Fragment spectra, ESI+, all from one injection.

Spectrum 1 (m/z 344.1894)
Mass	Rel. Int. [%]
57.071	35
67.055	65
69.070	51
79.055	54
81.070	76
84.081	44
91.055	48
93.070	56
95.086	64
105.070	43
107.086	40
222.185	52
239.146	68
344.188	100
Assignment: Ion formula probably C17H30NO4S+. This scan alone may not settle the call. Estimated probability 0.87. RT = 2.7 min.
Assigned peaks: m/z 57.071 C4H9+; m/z 67.055 C5H7+; m/z 69.070 C5H9+; m/z 79.055 C6H7+; m/z 81.070 C6H9+; m/z 84.081 C5H10N+; m/z 91.055 C7H7+; m/z 93.070 C7H9+; m/z 95.086 C7H11+; m/z 105.070 C8H9+; m/z 107.086 C8H11+; m/z 222.185 C14H24NO+; m/z 239.146 C14H23OS+; m/z 344.188 C17H30NO4S+ precursor

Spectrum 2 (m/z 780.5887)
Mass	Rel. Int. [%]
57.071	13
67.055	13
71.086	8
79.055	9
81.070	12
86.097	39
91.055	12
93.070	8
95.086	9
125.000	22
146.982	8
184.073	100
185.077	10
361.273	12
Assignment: C45H83NO7P+; most likely C45H82NO7P as [M+H]+. No structure assigned. Likely class: Glycerophospholipids. Estimated probability 0.78. RT = 3.6 min.
Assigned peaks: m/z 57.071 C4H9+; m/z 67.055 C5H7+; m/z 71.086 C5H11+; m/z 79.055 C6H7+; m/z 81.070 C6H9+; m/z 86.097 C5H12N+; m/z 91.055 C7H7+; m/z 93.070 C7H9+; m/z 95.086 C7H11+; m/z 125.000 C2H6O4P+; m/z 184.073 C5H15NO4P+; m/z 361.273 C23H37O3+

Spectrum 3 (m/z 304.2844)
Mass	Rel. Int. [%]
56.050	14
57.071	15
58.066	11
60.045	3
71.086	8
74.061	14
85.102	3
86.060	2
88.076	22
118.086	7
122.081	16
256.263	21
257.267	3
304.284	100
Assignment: [M+H]+ of C17H37NO3; a weak lead is N,N-bis(2-hydroxyethyl)tridecan-1-amine oxide, CCCCCCCCCCCCC[N+]([O-])(CCO)CCO or something close to it. Likely class: Organonitrogen compounds. Estimated probability 0.55. RT = 2.8 min.
Chance of each structure for C17H37NO3 [M+H]+: N,N-bis(2-hydroxyethyl)tridecan-1-amine oxide, CCCCCCCCCCCCC[N+]([O-])(CCO)CCO (0.55); none of these (0.45)
Assigned peaks: m/z 56.050 C3H6N+; m/z 57.071 C4H9+; m/z 58.066 C3H8N+; m/z 60.045 C2H6NO+; m/z 71.086 C5H11+; m/z 74.061 C3H8NO+; m/z 85.102 C6H13+; m/z 86.060 C4H8NO+; m/z 88.076 C4H10NO+; m/z 118.086 C5H12NO2+; m/z 122.081 C4H12NO3+; m/z 256.263 C16H34NO+ (CH4O2 lost); m/z 304.284 C17H38NO3+ precursor

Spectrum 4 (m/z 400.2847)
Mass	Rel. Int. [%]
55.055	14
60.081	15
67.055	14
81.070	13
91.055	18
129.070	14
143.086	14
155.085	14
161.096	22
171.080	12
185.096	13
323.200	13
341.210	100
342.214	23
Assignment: Ion formula probably C25H38NO3+. Estimated probability 0.69. RT = 2.7 min.
Assigned peaks: m/z 55.055 C4H7+; m/z 60.081 C3H10N+; m/z 67.055 C5H7+; m/z 81.070 C6H9+; m/z 91.055 C7H7+; m/z 129.070 C10H9+; m/z 143.086 C11H11+; m/z 155.085 C12H11+; m/z 161.096 C11H13O+; m/z 171.080 C12H11O+; m/z 185.096 C13H13O+; m/z 323.200 C22H27O2+ (C3H11NO lost); m/z 341.210 C22H29O3+ (C3H9N lost)

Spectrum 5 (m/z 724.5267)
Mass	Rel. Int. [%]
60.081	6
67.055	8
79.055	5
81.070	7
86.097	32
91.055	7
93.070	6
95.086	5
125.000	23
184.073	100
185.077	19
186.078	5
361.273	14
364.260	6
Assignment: Ion formula probably C41H75NO7P+. RT = 3.6 min.
Assigned peaks: m/z 60.081 C3H10N+; m/z 67.055 C5H7+; m/z 79.055 C6H7+; m/z 81.070 C6H9+; m/z 86.097 C5H12N+; m/z 91.055 C7H7+; m/z 93.070 C7H9+; m/z 95.086 C7H11+; m/z 125.000 C2H6O4P+; m/z 184.073 C5H15NO4P+; m/z 361.273 C23H37O3+; m/z 364.260 C18H39NO4P+

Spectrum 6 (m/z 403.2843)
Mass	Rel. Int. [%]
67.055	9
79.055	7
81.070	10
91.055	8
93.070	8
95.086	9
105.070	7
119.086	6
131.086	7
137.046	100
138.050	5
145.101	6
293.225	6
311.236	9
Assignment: Fragments with one fitting formula: 145.101 C11H13+, 131.086 C10H11+, 119.086 C9H11+, 105.070 C8H9+, 95.086 C7H11+, 93.070 C7H9+, 91.055 C7H7+, 81.070 C6H9+, 79.055 C6H7+, 67.055 C5H7+. No formula scored well. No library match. RT = 3.1 min

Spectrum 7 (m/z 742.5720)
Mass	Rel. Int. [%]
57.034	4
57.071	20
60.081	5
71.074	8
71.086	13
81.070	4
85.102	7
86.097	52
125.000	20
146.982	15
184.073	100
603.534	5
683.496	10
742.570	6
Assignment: Ion formula probably C40H82NNaO7P+. Estimated probability 0.53. RT = 3.2 min.
Assigned peaks: m/z 57.034 C3H5O+; m/z 57.071 C4H9+; m/z 60.081 C3H10N+; m/z 71.086 C5H11+; m/z 81.070 C6H9+; m/z 85.102 C6H13+; m/z 86.097 C5H12N+; m/z 146.982 C2H5NaO4P+; m/z 742.570 C40H82NNaO7P+ precursor

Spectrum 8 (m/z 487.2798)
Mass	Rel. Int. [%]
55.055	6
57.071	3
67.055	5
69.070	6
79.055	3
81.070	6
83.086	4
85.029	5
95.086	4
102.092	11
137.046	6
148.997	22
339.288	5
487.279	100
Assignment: Ion formula probably C23H45NaO7P+. Estimated probability 0.67. RT = 3.5 min.
Chance of each structure for C23H45O7P [M+Na]+: CCCCCCCCC=CCCCCCCCC(=O)OCC(O)COP(=O)(O)OCC (0.39); CCCCCCCCC=CCCCCCCCC(=O)OCC(O)COP(=O)(OC)OC (0.19); none of these (0.42)
Assigned peaks: m/z 55.055 C4H7+; m/z 57.071 C4H9+; m/z 67.055 C5H7+; m/z 69.070 C5H9+; m/z 79.055 C6H7+; m/z 81.070 C6H9+; m/z 83.086 C6H11+; m/z 85.029 C4H5O2+; m/z 95.086 C7H11+; m/z 148.997 C2H7NaO4P+; m/z 339.288 C19H40NaO3+; m/z 487.279 C23H45NaO7P+ precursor

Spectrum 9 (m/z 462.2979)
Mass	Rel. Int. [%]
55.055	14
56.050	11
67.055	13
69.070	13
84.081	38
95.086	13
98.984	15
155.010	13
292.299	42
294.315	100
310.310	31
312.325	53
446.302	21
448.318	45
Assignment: Tentatively the lipid LPE 18:1 (C23H46NO7P, [M+H-H2O]+). Estimated probability 0.54. RT = 3.2 min.
Assigned peaks: m/z 55.055 C4H7+; m/z 56.050 C3H6N+; m/z 67.055 C5H7+; m/z 69.070 C5H9+; m/z 84.081 C5H10N+; m/z 95.086 C7H11+; m/z 98.984 H4O4P+; m/z 155.010 C3H8O5P+; m/z 292.299 C20H38N+; m/z 294.315 C20H40N+; m/z 310.310 C20H40NO+; m/z 312.325 C20H42NO+

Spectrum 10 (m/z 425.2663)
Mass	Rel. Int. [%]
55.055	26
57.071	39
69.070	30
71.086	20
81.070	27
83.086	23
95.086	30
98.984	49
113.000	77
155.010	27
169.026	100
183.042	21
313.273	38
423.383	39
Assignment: [M+H]+ of C20H41O7P; a weak lead is CCCCCCCCCCCCCCCC(=O)OCC(O)COP(=O)(O)OC or something close to it. Likely class: Glycerophospholipids. Estimated probability 0.63. RT = 3.3 min.
Chance of each structure for C20H41O7P [M+H]+: CCCCCCCCCCCCCCCC(=O)OCC(O)COP(=O)(O)OC (0.63); CCCCCCCCCCCCCCCC(=O)OC(CO)COP(=O)(O)OC (in silico) (0.03); none of these (0.34)
Assigned peaks: m/z 55.055 C4H7+; m/z 57.071 C4H9+; m/z 69.070 C5H9+; m/z 71.086 C5H11+; m/z 81.070 C6H9+; m/z 83.086 C6H11+; m/z 95.086 C7H11+; m/z 98.984 H4O4P+; m/z 113.000 CH6O4P+; m/z 155.010 C3H8O5P+; m/z 169.026 C4H10O5P+; m/z 183.042 C5H12O5P+; m/z 313.273 C19H37O3+

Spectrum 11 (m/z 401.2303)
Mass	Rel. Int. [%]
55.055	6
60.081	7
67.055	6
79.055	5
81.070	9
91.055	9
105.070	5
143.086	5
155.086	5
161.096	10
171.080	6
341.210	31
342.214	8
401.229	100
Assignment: Precursor loses C2H4O2 to 341.210. Fragments with one fitting formula: 155.086 C12H11+, 143.086 C11H11+, 105.070 C8H9+, 91.055 C7H7+, 81.070 C6H9+, 79.055 C6H7+, 67.055 C5H7+, 60.081 C3H10N+, 55.055 C4H7+. Commonly read as 91.055 (benzyl or tropylium), though other structures fit. No formula scored well. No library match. RT = 2.7 min

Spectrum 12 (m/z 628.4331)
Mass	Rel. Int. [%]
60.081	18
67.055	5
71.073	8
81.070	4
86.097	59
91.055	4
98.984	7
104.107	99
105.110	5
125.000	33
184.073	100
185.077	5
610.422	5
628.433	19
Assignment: Tentatively the lipid LPC 26:4 (C34H62NO7P, [M+H]+). Estimated probability 0.60. RT = 3.2 min.
Assigned peaks: m/z 60.081 C3H10N+; m/z 67.055 C5H7+; m/z 81.070 C6H9+; m/z 86.097 C5H12N+; m/z 91.055 C7H7+; m/z 98.984 H4O4P+; m/z 104.107 C5H14NO+; m/z 125.000 C2H6O4P+; m/z 184.073 C5H15NO4P+; m/z 610.422 C34H61NO6P+ (H2O lost); m/z 628.433 C34H63NO7P+ precursor

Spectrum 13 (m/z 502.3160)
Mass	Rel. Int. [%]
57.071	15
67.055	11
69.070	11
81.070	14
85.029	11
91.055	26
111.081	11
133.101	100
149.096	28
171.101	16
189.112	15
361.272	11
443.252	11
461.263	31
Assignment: Likely CCCc1ccc(C2OC(C(O)CO)C3OC(c4ccc(CCC)cc4)OC(CCC)C3O2)cc1 (C29H40O6, [M+NH4]+). Likely class: Benzene and substituted derivatives. Estimated probability 0.78. RT = 3.2 min.
Chance of each structure for C29H40O6 [M+NH4]+: CCCc1ccc(C2OC(C(O)CO)C3OC(c4ccc(CCC)cc4)OC(CCC)C3O2)cc1 (0.78); none of these (0.22)
Assigned peaks: m/z 57.071 C4H9+; m/z 67.055 C5H7+; m/z 69.070 C5H9+; m/z 81.070 C6H9+; m/z 85.029 C4H5O2+; m/z 91.055 C7H7+ benzyl/tropylium; m/z 111.081 C7H11O+; m/z 133.101 C10H13+; m/z 149.096 C10H13O+; m/z 171.101 C9H15O3+; m/z 189.112 C9H17O4+

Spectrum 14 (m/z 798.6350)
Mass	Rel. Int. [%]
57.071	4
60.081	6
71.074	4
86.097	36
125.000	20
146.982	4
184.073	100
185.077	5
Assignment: Likely the lipid PC O-38:3 (C46H88NO7P, [M+H]+). This scan alone may not settle the call. Estimated probability 0.83. RT = 3.5 min.
Assigned peaks: m/z 57.071 C4H9+; m/z 60.081 C3H10N+; m/z 86.097 C5H12N+; m/z 125.000 C2H6O4P+; m/z 184.073 C5H15NO4P+

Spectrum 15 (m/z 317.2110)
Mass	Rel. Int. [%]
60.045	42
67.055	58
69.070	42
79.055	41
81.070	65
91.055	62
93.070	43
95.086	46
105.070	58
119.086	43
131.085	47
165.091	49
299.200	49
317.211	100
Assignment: Fragments with one fitting formula: 131.085 C10H11+, 119.086 C9H11+, 105.070 C8H9+, 95.086 C7H11+, 93.070 C7H9+, 91.055 C7H7+, 81.070 C6H9+, 79.055 C6H7+, 69.070 C5H9+, 67.055 C5H7+, 60.045 C2H6NO+. Commonly read as 91.055 (benzyl or tropylium), though other structures fit. No formula scored well. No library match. RT = 2.7 min

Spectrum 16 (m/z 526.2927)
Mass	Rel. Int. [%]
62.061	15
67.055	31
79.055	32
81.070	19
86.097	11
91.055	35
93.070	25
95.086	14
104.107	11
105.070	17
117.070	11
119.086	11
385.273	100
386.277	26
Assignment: Ion formula C27H45NO7P+; adduct and structure open. Likely class: Glycerophospholipids. Estimated probability 1.00. RT = 2.9 min.
Assigned peaks: m/z 62.061 C2H8NO+; m/z 67.055 C5H7+; m/z 79.055 C6H7+; m/z 81.070 C6H9+; m/z 86.097 C5H12N+; m/z 91.055 C7H7+; m/z 93.070 C7H9+; m/z 95.086 C7H11+; m/z 104.107 C5H14NO+; m/z 105.070 C8H9+; m/z 117.070 C9H9+; m/z 119.086 C9H11+

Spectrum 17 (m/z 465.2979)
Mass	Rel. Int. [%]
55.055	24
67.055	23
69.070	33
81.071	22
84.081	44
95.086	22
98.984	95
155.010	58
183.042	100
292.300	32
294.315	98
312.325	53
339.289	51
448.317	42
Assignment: Fragments with one fitting formula: 95.086 C7H11+, 84.081 C5H10N+, 81.071 C6H9+, 69.070 C5H9+, 67.055 C5H7+, 55.055 C4H7+. Commonly read as 84.081 (lysine or pipecolate immonium), though other structures fit. No formula scored well. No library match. RT = 3.5 min

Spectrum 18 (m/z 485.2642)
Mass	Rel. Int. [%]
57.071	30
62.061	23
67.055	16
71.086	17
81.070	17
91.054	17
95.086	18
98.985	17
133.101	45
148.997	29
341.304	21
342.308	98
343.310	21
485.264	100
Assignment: C23H43NaO7P+; most likely C23H43O7P as [M+Na]+. No structure assigned. This scan alone may not settle the call. Estimated probability 0.71. RT = 3.3 min.
Chance of each structure for C23H43O7P [M+Na]+: CCCCCC=CCC=CCCCCCCCC(=O)OCC(O)COP(=O)(O)OCC (0.32); none of these (0.68)
Assigned peaks: m/z 57.071 C4H9+; m/z 67.055 C5H7+; m/z 71.086 C5H11+; m/z 81.070 C6H9+; m/z 91.054 C7H7+; m/z 95.086 C7H11+; m/z 133.101 C10H13+; m/z 148.997 C2H7NaO4P+; m/z 341.304 C21H41O3+; m/z 485.264 C23H43NaO7P+ precursor

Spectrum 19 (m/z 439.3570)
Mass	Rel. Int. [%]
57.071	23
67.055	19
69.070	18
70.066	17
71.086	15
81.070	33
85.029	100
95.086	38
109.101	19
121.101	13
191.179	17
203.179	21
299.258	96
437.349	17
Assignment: Fragments with one fitting formula: 121.101 C9H13+, 109.101 C8H13+, 95.086 C7H11+, 85.029 C4H5O2+, 81.070 C6H9+, 71.086 C5H11+, 70.066 C4H8N+, 69.070 C5H9+, 67.055 C5H7+, 57.071 C4H9+. Commonly read as 70.066 (proline immonium), though other structures fit. No formula scored well. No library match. RT = 2.8 min

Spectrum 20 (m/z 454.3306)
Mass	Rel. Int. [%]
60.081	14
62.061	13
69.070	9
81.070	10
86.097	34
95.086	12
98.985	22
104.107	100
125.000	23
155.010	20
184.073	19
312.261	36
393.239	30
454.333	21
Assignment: Tentatively the lipid LPC O-14:0 (C22H48NO6P, [M+H]+). Estimated probability 0.67. RT = 2.9 min.
Assigned peaks: m/z 60.081 C3H10N+; m/z 62.061 C2H8NO+; m/z 69.070 C5H9+; m/z 81.070 C6H9+; m/z 86.097 C5H12N+; m/z 95.086 C7H11+; m/z 98.985 H4O4P+; m/z 104.107 C5H14NO+; m/z 125.000 C2H6O4P+; m/z 155.010 C3H8O5P+; m/z 184.073 C5H15NO4P+; m/z 454.333 C22H49NO6P+ precursor

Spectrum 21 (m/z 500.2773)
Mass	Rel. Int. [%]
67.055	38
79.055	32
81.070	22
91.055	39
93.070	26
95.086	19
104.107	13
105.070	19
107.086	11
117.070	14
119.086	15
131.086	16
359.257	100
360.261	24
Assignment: Tentatively the lipid LPC 15:2 (C23H44NO7P, [M+Na]+). This ion alone may not settle the call. Estimated probability 0.72. RT = 2.8 min.
Assigned peaks: m/z 67.055 C5H7+; m/z 79.055 C6H7+; m/z 81.070 C6H9+; m/z 91.055 C7H7+; m/z 93.070 C7H9+; m/z 95.086 C7H11+; m/z 104.107 C5H14NO+; m/z 105.070 C8H9+; m/z 107.086 C8H11+; m/z 117.070 C9H9+; m/z 119.086 C9H11+; m/z 131.086 C10H11+; m/z 359.257 C21H36NaO3+

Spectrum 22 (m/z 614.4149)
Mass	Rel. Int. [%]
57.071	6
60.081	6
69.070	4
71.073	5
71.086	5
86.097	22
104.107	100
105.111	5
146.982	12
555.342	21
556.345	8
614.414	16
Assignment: Tentatively the lipid LPC 23:1 (C31H62NO7P, [M+Na]+). Estimated probability 0.52. RT = 3.3 min.
Assigned peaks: m/z 57.071 C4H9+; m/z 60.081 C3H10N+; m/z 69.070 C5H9+; m/z 71.086 C5H11+; m/z 86.097 C5H12N+; m/z 104.107 C5H14NO+; m/z 146.982 C2H5NaO4P+; m/z 555.342 C28H53NaO7P+ (C3H9N lost); m/z 614.414 C31H62NNaO7P+ precursor

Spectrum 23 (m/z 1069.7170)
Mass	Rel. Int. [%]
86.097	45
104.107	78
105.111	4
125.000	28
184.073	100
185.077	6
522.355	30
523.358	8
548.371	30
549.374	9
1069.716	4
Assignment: Likely the lipid LPC 18:0 (C26H54NO7P, [2M+Na]+). This ion alone may not settle the call. Estimated probability 0.83. RT = 3.0 min.
Assigned peaks: m/z 86.097 C5H12N+; m/z 104.107 C5H14NO+; m/z 1069.716 C52H108N2NaO14P2+ precursor

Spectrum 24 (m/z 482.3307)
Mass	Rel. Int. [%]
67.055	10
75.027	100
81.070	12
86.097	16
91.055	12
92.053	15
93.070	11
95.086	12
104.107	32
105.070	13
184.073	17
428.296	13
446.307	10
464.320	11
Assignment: [M+H]+ of C27H47NO4S; a weak lead is CSCCNC1CCC2(C)C(C1)CC(O)C1C2CC(O)C2(C)C(C(C)CCC(=O)O)CCC12 or something close to it. Likely class: Steroids and steroid derivatives. Estimated probability 0.69. RT = 2.7 min.
Chance of each structure for C27H47NO4S [M+H]+: CSCCNC(=O)CCC(C)C1CCC2C3C(O)CC4CC(O)CCC4(C)C3CC(O)C12C (0.30); CSCCNC(=O)CCC(C)C1CCC2C3C(O)C(O)C4CC(O)CCC4(C)C3CCC12C (0.26); CSCCNC1CCC2(C)C(C1)CC(O)C1C2CC(O)C2(C)C(C(C)CCC(=O)O)CCC12 (0.05); none of these (0.39)
Assigned peaks: m/z 67.055 C5H7+; m/z 75.027 C3H7S+; m/z 81.070 C6H9+; m/z 86.097 C5H12N+; m/z 91.055 C7H7+; m/z 92.053 C3H10NS+; m/z 93.070 C7H9+; m/z 95.086 C7H11+; m/z 104.107 C5H14NO+; m/z 105.070 C8H9+; m/z 184.073 C9H12O4+•; m/z 464.320 C27H46NO3S+ (H2O lost)

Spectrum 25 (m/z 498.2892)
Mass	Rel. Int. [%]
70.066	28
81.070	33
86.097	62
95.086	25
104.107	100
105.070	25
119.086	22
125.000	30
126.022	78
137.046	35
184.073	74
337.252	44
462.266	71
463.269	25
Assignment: Fragments with one fitting formula: 119.086 C9H11+, 105.070 C8H9+, 104.107 C5H14NO+, 95.086 C7H11+, 86.097 C5H12N+, 81.070 C6H9+, 70.066 C4H8N+. Commonly read as 104.107 (choline), 70.066 (proline immonium), though other structures fit. No formula scored well. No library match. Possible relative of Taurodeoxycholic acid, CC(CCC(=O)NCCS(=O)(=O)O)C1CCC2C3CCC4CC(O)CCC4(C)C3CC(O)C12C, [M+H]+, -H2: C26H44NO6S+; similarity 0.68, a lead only. RT = 2.7 min

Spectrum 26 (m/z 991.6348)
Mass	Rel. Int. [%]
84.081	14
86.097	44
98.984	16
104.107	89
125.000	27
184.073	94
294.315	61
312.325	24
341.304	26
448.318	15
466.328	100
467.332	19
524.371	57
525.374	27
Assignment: Fragments with one fitting formula: 104.107 C5H14NO+, 86.097 C5H12N+, 84.081 C5H10N+. Commonly read as 104.107 (choline), though other structures fit. No formula scored well. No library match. RT = 3.1 min

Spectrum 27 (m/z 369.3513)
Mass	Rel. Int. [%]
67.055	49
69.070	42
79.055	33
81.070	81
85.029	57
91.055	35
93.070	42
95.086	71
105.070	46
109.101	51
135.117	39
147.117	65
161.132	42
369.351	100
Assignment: Fragments with one fitting formula: 161.132 C12H17+, 147.117 C11H15+, 135.117 C10H15+, 109.101 C8H13+, 105.070 C8H9+, 95.086 C7H11+, 93.070 C7H9+, 91.055 C7H7+, 85.029 C4H5O2+, 81.070 C6H9+, 79.055 C6H7+, 69.070 C5H9+, 67.055 C5H7+. Commonly read as 91.055 (benzyl or tropylium), though other structures fit. No formula scored well. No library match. RT = 2.8 min

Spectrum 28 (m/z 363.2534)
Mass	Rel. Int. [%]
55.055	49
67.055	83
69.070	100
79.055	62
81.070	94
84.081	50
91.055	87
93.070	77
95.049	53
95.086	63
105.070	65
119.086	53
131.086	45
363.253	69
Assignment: Fragments with one fitting formula: 131.086 C10H11+, 119.086 C9H11+, 105.070 C8H9+, 95.086 C7H11+, 95.049 C6H7O+, 93.070 C7H9+, 91.055 C7H7+, 84.081 C5H10N+, 81.070 C6H9+, 79.055 C6H7+, 69.070 C5H9+, 67.055 C5H7+, 55.055 C4H7+. Commonly read as 91.055 (benzyl or tropylium), 84.081 (lysine or pipecolate immonium), though other structures fit. No formula scored well. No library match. RT = 2.7 min

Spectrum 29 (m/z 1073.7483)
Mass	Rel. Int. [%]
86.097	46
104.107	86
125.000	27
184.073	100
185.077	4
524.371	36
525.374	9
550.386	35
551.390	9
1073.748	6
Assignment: Fragments with one fitting formula: 104.107 C5H14NO+, 86.097 C5H12N+. Commonly read as 104.107 (choline), though other structures fit. No formula scored well. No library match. RT = 3.1 min

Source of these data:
Organism: Mus musculus
Acquired on: Q Exactive Plus
Material: large intestine tissue
Intestine segment position: B
Time: 10 days of treatment
Treatment: benznidazole
Health: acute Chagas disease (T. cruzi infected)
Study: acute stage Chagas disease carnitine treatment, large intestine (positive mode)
